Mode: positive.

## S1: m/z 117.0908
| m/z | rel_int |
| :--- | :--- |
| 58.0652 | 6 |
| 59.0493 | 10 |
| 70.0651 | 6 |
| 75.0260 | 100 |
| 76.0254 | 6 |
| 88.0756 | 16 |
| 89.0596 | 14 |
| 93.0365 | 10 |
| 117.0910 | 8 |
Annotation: Ion formula C6H13O2+; adduct and structure open. This scan alone may not settle the call. Much of the strong signal is not assigned to this ion. tR 417 s.

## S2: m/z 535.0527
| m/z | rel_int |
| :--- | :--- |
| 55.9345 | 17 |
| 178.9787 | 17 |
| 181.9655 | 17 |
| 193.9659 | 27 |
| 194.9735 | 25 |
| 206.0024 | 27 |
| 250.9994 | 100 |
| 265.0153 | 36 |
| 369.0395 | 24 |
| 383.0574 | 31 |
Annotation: Ranked ion formulas (unconfirmed): C17H20N4O12PS+ (score 0.31, explains 95%). tR 418 s.

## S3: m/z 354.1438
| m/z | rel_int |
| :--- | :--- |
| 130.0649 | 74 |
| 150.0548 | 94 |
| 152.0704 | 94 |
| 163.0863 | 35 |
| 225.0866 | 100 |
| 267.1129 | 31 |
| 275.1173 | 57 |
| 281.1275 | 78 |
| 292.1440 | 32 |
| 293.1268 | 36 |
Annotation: C19H20N3O4+; most likely C19H19N3O4 as [M+H]+. No structure assigned. tR 419 s.
Candidates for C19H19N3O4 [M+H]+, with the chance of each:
  Cc1ncc(CO)c(C2NC(C(=O)O)Cc3c2[nH]c2ccccc32)c1O (0.40)
  Cc1ncc(CO)c(C=NC(Cc2c[nH]c3ccccc23)C(=O)O)c1O (0.05)
  O=C(O)C1=CC(=CC=NC(Cc2c[nH]c3ccccc23)C(=O)O)CCN1 (0.04)
  none of these (0.51)
Peak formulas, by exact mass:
  130.0649: C9H8N+
  150.0548: C8H8NO2+
  152.0704: C8H10NO2+
  163.0863: C9H11N2O+
  225.0866: C10H13N2O4+
  267.1129: C16H15N2O2+ (loss of C3H5NO2)
  275.1173: C18H15N2O+ (loss of CH5NO3)
  281.1275: C17H17N2O2+ (loss of C2H3NO2)
  292.1440: C18H18N3O+ (loss of CH2O3)
  293.1268: C18H17N2O2+ (loss of CH3NO2)

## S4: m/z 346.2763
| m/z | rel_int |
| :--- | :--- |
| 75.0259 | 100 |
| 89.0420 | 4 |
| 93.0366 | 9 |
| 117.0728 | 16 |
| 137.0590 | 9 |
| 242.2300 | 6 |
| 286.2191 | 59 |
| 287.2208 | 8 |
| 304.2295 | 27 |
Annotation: Ranked ion formulas (unconfirmed): C19H40NO2S+ (score 0.37, explains 76%). Precursor loses C3H6 to 304.2295. tR 421 s.

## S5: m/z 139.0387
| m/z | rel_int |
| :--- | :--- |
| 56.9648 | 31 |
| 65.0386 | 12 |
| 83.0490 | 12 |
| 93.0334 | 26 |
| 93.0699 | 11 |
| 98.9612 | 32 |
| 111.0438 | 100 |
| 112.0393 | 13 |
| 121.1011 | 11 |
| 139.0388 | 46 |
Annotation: Tentatively 3,4-Dihydroxybenzaldehyde, O=Cc1ccc(O)c(O)c1 (C7H6O3, [M+H]+). tR 423 s.
Candidates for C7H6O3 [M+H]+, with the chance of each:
  3,4-Dihydroxybenzaldehyde, O=Cc1ccc(O)c(O)c1 (0.59)
  2,3-Dihydroxybenzaldehyde, O=Cc1cccc(O)c1O (0.06)
  2,5-Dihydroxybenzaldehyde, O=Cc1cc(O)ccc1O (0.04)
  none of these (0.31)
Peak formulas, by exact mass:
  65.0386: C5H5+ (loss of C2H2O3)
  83.0490: C5H7O+ (loss of C2O2)
  93.0334: C6H5O+ (loss of CH2O2)
  111.0438: C6H7O2+ (loss of CO)
  139.0388: C7H7O3+ (precursor)

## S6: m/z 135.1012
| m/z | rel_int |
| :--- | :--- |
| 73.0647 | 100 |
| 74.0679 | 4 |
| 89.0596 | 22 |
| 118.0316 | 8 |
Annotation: [M+H]+ of C6H14O3, probably 2-(2-Ethoxyethoxy)ethanol, CCOCCOCCO. Class: Organooxygen compounds. tR 424 s.
Candidates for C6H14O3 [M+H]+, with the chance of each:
  2-(2-Ethoxyethoxy)ethanol, CCOCCOCCO (0.80)
  none of these (0.20)
Peak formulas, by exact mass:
  73.0647: C4H9O+ (*CCOCC)
  89.0596: C4H9O2+ (loss of C2H6O)

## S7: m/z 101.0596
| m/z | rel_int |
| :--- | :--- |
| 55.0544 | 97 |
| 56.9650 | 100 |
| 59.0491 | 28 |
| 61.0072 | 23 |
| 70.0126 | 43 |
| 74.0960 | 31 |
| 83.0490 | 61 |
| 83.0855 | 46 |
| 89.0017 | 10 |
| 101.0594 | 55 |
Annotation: Ion formula C5H9O2+; adduct and structure open. May be an in-source fragment. tR 424 s.

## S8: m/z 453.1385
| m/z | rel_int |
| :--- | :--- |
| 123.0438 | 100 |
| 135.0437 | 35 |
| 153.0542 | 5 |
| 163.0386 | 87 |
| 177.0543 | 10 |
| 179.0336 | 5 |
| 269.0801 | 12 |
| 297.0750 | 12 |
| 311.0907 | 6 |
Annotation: [M+H]+ of C21H24O11; a weak lead is O=C(c1ccc(O)c(C2OC(CO)C(O)C(O)C2O)c1O)C(O)Cc1ccc(O)c(O)c1 or something close to it. tR 425 s.
Candidates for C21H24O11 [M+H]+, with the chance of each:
  O=C(c1ccc(O)c(C2OC(CO)C(O)C(O)C2O)c1O)C(O)Cc1ccc(O)c(O)c1 (0.26)
  none of these (0.74)
Peak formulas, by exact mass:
  123.0438: C7H7O2+
  135.0437: C8H7O2+
  153.0542: C8H9O3+
  163.0386: C9H7O3+
  177.0543: C10H9O3+
  179.0336: C9H7O4+
  269.0801: C16H13O4+
  311.0907: C18H15O5+

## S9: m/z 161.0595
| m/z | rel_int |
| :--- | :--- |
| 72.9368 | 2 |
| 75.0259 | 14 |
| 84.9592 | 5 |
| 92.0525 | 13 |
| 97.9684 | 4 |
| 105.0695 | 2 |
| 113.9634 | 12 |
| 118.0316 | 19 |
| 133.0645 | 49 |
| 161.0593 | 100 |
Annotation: Tentative composition C10H9O2+. This scan alone may not settle the call. tR 425 s.

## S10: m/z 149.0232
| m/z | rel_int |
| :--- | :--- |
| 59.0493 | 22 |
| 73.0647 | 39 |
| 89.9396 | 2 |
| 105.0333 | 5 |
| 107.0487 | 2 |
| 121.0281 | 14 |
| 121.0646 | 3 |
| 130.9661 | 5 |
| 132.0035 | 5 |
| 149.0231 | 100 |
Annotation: Tentative composition C8H5O3+. May be an in-source fragment. tR 426 s.

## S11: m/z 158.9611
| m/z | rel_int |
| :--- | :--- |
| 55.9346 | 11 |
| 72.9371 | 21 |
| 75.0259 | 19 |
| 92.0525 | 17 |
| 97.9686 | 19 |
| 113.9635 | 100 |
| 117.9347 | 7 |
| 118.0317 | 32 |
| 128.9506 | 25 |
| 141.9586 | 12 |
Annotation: Likely inorganic or metal-containing ion. tR 426 s.

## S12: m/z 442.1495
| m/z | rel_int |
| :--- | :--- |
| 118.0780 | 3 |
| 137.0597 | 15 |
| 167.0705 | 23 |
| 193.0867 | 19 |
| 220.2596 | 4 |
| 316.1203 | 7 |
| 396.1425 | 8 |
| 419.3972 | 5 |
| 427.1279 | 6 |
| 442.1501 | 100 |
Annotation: Tentative composition C23H24NO8+. This ion alone may not settle the call. tR 427 s.
Peak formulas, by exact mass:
  118.0780: C9H10+•
  137.0597: C8H9O2+
  167.0705: C9H11O3+
  396.1425: C22H22NO6+ (loss of CH2O2)
  442.1501: C23H24NO8+ (precursor)

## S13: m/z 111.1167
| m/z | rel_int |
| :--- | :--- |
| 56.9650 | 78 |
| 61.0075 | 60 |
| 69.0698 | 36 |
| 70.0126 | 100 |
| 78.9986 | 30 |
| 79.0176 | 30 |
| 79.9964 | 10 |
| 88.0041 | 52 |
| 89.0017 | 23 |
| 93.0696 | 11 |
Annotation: Ion formula C8H15+; adduct and structure open. This scan alone may not settle the call. Much of the strong signal is not assigned to this ion. tR 427 s.

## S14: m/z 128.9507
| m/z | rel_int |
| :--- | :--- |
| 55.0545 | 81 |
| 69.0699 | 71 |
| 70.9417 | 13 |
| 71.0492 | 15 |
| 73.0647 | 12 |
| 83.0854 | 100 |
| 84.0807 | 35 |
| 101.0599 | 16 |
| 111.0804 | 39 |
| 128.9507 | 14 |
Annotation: Unassigned. tR 430 s.

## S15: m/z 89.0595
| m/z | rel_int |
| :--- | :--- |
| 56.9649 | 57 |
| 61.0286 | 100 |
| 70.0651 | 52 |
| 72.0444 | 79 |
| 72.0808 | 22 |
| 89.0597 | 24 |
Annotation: Precursor loses C2H4 to 61.0286. Fragments with one fitting formula: 61.0286 C2H5O2+. tR 431 s.

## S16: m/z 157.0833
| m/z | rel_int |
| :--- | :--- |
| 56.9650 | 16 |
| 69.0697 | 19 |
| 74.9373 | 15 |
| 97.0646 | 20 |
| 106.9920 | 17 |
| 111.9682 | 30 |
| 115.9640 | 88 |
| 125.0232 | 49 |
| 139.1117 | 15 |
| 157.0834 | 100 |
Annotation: Ion formula C6H14NaO3+; adduct and structure open. This ion alone may not settle the call. Much of the strong signal is not assigned to this ion. tR 433 s.

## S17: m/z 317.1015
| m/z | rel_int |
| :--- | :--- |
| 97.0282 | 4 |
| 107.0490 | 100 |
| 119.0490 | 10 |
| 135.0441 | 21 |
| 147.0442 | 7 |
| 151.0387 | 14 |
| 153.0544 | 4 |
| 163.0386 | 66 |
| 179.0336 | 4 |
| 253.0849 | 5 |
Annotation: C17H17O6+; most likely C17H16O6 as [M+H]+. No structure assigned. tR 433 s.
Peak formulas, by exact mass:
  97.0282: C5H5O2+
  107.0490: C7H7O+
  119.0490: C8H7O+
  135.0441: C8H7O2+
  147.0442: C9H7O2+
  151.0387: C8H7O3+
  153.0544: C8H9O3+
  163.0386: C9H7O3+
  179.0336: C9H7O4+
  253.0849: C16H13O3+ (loss of CH2O2 + H2O)

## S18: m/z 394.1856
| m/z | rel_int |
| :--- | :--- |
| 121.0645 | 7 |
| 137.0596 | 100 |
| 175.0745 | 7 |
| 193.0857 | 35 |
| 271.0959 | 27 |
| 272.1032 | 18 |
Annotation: Tentative composition C20H28NO7+. tR 434 s.
Peak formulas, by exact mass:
  121.0645: C8H9O+
  137.0596: C8H9O2+
  175.0745: C11H11O2+
  193.0857: C11H13O3+
  272.1032: C16H16O4+•

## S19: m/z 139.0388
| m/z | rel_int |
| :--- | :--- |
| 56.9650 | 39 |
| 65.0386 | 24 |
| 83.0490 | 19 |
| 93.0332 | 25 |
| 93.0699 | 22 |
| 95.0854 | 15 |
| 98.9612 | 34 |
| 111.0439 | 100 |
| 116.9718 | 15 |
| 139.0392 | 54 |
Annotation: Tentatively 3,4-Dihydroxybenzaldehyde, O=Cc1ccc(O)c(O)c1 (C7H6O3, [M+H]+). tR 435 s.
Candidates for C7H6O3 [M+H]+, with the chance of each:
  3,4-Dihydroxybenzaldehyde, O=Cc1ccc(O)c(O)c1 (0.59)
  2,3-Dihydroxybenzaldehyde, O=Cc1cccc(O)c1O (0.06)
  2,5-Dihydroxybenzaldehyde, O=Cc1cc(O)ccc1O (0.04)
  none of these (0.31)
Peak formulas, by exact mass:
  65.0386: C5H5+ (loss of C2H2O3)
  83.0490: C5H7O+ (loss of C2O2)
  93.0332: C6H5O+ (loss of CH2O2)
  111.0439: C6H7O2+ (loss of CO)
  139.0392: C7H7O3+ (precursor)

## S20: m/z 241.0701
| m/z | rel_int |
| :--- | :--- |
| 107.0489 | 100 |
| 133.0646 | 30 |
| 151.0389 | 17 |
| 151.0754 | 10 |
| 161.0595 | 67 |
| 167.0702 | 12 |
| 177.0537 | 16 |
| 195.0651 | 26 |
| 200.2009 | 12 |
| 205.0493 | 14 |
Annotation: Tentatively Eucomic acid, O=C(O)CC(O)(Cc1ccc(O)cc1)C(=O)O (C11H12O6, [M+H]+). tR 437 s.
Candidates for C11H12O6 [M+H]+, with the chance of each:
  Eucomic acid, O=C(O)CC(O)(Cc1ccc(O)cc1)C(=O)O (0.59)
  2-hydroxy-2-[2-(4-hydroxyphenyl)ethyl]propanedioic acid, O=C(O)C(O)(CCc1ccc(O)cc1)C(=O)O (0.04)
  O=C(O)C(Cc1ccc(O)c(CO)c1)C(=O)O (0.03)
  none of these (0.34)
Peak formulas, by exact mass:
  107.0489: C7H7O+
  133.0646: C9H9O+
  151.0389: C8H7O3+ (loss of C3H6O3)
  151.0754: C9H11O2+ (loss of C2H2O4)
  161.0595: C10H9O2+ (loss of CH4O4)
  167.0702: C9H11O3+ (loss of C2H2O3)
  177.0537: C10H9O3+ (loss of CH2O2 + H2O)
  195.0651: C10H11O4+ (loss of CH2O2)
  205.0493: C11H9O4+ (loss of 2 H2O)

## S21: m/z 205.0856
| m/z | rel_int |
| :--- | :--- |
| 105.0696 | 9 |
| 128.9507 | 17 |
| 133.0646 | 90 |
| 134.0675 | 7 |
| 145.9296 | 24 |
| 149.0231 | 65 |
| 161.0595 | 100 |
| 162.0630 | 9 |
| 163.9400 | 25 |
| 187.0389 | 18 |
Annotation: Ion formula C12H13O3+; adduct and structure open. This scan alone may not settle the call. tR 437 s.
Peak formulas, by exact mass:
  105.0696: C8H9+
  133.0646: C9H9O+ (loss of C3H4O2)
  149.0231: C8H5O3+ (loss of C4H8)
  161.0595: C10H9O2+ (loss of C2H4O)

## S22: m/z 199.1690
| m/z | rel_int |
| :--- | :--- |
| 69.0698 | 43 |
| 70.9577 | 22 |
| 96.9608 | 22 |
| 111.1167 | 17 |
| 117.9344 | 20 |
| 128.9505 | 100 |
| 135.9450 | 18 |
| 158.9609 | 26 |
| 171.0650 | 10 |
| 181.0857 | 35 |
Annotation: C12H23O2+; most likely C12H22O2 as [M+H]+. No structure assigned. Much of the strong signal is not assigned to this ion. tR 438 s.

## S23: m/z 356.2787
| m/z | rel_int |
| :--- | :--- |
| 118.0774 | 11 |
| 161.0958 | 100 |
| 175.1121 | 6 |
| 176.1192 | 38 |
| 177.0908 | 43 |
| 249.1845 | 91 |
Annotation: Tentatively 1,4-bis(2-tert-butylperoxypropan-2-yl)benzene, CC(C)(C)OOC(C)(C)c1ccc(C(C)(C)OOC(C)(C)C)cc1 (C20H34O4, [M+NH4]+). tR 438 s.
Candidates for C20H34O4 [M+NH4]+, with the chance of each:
  1,4-bis(2-tert-butylperoxypropan-2-yl)benzene, CC(C)(C)OOC(C)(C)c1ccc(C(C)(C)OOC(C)(C)C)cc1 (0.57)
  none of these (0.43)
Peak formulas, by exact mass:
  118.0774: C9H10+•
  161.0958: C11H13O+
  175.1121: C12H15O+
  176.1192: C12H16O+•
  177.0908: C11H13O2+

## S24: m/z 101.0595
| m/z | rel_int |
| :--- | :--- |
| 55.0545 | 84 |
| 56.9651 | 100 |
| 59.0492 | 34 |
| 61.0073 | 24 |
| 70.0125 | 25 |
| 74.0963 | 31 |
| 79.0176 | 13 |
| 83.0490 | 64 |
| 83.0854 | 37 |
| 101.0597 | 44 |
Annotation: Ion formula C5H9O2+; adduct and structure open. May be an in-source fragment. tR 438 s.

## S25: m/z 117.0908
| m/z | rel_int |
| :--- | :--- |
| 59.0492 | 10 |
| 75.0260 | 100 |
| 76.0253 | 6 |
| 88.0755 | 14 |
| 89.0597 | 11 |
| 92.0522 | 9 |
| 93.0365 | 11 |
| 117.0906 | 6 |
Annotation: Ion formula C6H13O2+; adduct and structure open. This scan alone may not settle the call. Much of the strong signal is not assigned to this ion. tR 438 s.

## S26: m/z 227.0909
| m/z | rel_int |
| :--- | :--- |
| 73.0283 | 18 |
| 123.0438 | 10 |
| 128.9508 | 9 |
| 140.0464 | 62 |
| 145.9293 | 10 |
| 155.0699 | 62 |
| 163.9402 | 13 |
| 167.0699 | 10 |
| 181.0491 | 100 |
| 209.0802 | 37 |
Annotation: [M+H]+ of C11H14O5, probably COc1cc(C(=O)CCO)cc(OC)c1O. Class: Organooxygen compounds. tR 440 s.
Candidates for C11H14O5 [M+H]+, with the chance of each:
  COc1cc(C(=O)CCO)cc(OC)c1O (0.73)
  none of these (0.27)
Peak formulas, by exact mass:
  73.0283: C3H5O2+
  123.0438: C7H7O2+
  140.0464: C7H8O3+•
  155.0699: C8H11O3+ (*c1cc(OC)c(O)c(OC)c1)
  167.0699: C9H11O3+ (loss of C2H4O2)
  181.0491: C9H9O4+ (loss of C2H6O)
  209.0802: C11H13O4+ (loss of H2O)

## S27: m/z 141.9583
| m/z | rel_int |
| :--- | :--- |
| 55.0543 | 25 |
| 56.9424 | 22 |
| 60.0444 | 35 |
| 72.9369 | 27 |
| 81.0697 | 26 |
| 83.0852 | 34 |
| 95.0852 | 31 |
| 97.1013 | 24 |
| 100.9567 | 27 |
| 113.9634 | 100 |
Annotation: Reads as iron adduct ion (FeC3H4NO2+). tR 440 s.

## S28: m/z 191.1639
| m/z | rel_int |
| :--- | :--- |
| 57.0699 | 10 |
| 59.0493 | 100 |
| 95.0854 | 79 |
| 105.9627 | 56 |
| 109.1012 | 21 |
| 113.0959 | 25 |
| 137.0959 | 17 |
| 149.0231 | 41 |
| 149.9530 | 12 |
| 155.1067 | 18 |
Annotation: C10H23O3+; most likely C10H22O3 as [M+H]+. No structure assigned. Class: Organooxygen compounds. tR 441 s.
Peak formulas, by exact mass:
  57.0699: C4H9+
  59.0493: C3H7O+
  95.0854: C7H11+ (loss of C3H12O3)
  109.1012: C8H13+ (loss of C2H10O3)
  113.0959: C7H13O+ (loss of C3H10O2)

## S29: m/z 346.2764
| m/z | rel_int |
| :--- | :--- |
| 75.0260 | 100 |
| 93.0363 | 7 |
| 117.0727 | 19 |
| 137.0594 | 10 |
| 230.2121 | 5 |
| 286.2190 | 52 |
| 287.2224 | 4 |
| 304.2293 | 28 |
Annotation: Ranked ion formulas (unconfirmed): C19H40NO2S+ (score 0.78, explains 74%). Top candidate: [M+H]+ of C19H39NO2S. Under C19H40NO2S+: fragments: 304.2293 C16H34NO2S+, 286.2190 C16H32NOS+, 230.2121 C13H28NO2+, 117.0727 C6H13S+, 93.0363 C3H9OS+, 75.0260 C3H7S+. Precursor loses C3H6 to 304.2293. tR 442 s.

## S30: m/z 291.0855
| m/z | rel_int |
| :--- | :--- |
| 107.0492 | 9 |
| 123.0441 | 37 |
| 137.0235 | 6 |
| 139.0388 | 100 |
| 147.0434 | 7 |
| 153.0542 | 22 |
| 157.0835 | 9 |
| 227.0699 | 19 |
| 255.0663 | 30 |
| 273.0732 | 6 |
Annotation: C15H15O6+; most likely C15H14O6 as [M+H]+. No structure assigned. tR 442 s.
Peak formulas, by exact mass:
  107.0492: C7H7O+
  123.0441: C7H7O2+
  137.0235: C7H5O3+
  139.0388: C7H7O3+
  147.0434: C9H7O2+
  153.0542: C8H9O3+
  227.0699: C14H11O3+ (loss of CH2O2 + H2O)

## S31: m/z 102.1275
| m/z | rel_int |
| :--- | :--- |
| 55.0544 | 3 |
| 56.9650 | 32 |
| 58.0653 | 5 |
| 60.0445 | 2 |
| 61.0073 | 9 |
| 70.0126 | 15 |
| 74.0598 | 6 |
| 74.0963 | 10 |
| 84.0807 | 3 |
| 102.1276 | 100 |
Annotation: Ion formula C6H16N+; adduct and structure open. tR 442 s.

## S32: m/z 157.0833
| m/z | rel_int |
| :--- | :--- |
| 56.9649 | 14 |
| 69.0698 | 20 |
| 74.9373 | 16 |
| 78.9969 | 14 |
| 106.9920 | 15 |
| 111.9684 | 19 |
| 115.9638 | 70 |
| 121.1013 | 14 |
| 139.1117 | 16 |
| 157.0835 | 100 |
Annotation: Tentative composition C6H14NaO3+. This scan alone may not settle the call. Much of the strong signal is not assigned to this ion. tR 443 s.

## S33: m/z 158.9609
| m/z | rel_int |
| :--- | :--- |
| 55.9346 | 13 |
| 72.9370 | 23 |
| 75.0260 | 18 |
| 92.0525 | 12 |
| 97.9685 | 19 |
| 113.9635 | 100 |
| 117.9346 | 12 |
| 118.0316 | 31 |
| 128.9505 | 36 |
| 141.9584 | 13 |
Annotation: Likely inorganic or metal-containing ion. tR 444 s.

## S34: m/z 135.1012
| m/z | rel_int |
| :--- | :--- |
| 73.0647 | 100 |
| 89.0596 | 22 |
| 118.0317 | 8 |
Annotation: [M+H]+ of C6H14O3, probably 2-(2-Ethoxyethoxy)ethanol, CCOCCOCCO. tR 445 s.
Candidates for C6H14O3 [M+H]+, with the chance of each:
  2-(2-Ethoxyethoxy)ethanol, CCOCCOCCO (0.80)
  none of these (0.20)
Peak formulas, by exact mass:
  73.0647: C4H9O+ (*CCOCC)
  89.0596: C4H9O2+ (loss of C2H6O)

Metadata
The study covers: Aspergillaceae sp., Meruliaceae sp.
Acquired on: Q Exactive Plus
Study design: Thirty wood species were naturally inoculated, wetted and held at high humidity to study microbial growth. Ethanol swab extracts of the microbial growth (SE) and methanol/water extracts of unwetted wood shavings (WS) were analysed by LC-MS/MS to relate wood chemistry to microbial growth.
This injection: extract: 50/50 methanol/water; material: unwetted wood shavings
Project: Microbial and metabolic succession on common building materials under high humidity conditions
